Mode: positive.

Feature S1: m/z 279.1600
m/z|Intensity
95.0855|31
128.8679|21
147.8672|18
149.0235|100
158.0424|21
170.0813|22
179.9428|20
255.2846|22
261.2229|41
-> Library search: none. No formula scored well. Fragments with one fitting formula: 95.0855 C7H11+. It comes off at 1027 s.

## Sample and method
Organism: Papio anubis
Instrument: LTQ Orbitrap Velos (Thermo Scientific)
Study design: Study of how moderate maternal nutrient restriction causing intrauterine growth restriction affects fetal baboon cardiac tissue. Lipidomics of fetal heart tissue was done, with fetuses from control-fed or 70% diet-restricted mothers.
Material: fetal cardiac tissue
Data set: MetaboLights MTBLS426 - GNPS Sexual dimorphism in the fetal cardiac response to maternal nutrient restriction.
